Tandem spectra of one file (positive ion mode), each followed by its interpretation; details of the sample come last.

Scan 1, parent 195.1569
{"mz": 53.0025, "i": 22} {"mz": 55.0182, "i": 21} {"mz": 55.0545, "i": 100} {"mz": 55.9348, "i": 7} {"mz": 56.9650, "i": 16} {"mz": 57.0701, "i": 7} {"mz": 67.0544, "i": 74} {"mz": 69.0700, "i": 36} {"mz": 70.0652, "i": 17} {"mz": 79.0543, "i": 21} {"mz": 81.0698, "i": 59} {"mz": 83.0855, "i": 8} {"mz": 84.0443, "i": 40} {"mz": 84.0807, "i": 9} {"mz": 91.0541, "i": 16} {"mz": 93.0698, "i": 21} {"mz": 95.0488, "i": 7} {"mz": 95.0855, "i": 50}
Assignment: Ion formula probably C12H20NO+. The selected precursor is its M+1 isotope peak. Eluted at 0.8 min.

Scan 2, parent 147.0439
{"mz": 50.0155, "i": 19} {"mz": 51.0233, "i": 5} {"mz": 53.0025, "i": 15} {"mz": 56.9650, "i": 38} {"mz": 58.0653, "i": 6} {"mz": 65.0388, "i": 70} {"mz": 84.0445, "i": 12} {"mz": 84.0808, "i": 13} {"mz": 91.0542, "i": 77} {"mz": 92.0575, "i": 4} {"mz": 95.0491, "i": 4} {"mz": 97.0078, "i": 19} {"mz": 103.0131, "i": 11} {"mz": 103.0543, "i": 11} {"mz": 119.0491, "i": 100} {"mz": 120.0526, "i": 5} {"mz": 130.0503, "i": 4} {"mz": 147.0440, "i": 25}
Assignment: Mass differences fit CO to 119.0491, CO2 to 103.0543. Low-mass fragments fit 103.0543 C8H7+, 91.0542 C7H7+, 84.0808 C5H10N+, 84.0445 C4H6NO+, 65.0388 C5H5+, 58.0653 C3H8N+. Commonly read as 91.0542 (benzyl or tropylium), though other structures fit. Eluted at 1.8 min.

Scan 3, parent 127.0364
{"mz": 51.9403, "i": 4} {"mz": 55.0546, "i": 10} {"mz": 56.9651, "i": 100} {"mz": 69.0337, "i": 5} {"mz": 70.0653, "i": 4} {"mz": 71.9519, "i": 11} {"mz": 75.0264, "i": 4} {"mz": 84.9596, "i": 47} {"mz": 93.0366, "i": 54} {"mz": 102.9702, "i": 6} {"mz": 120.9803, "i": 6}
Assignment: Low-mass fragments fit 55.0546 C4H7+. Eluted at 1.9 min.

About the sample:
Species: Homo sapiens
Mass spectrometer: Q Exactive
Sample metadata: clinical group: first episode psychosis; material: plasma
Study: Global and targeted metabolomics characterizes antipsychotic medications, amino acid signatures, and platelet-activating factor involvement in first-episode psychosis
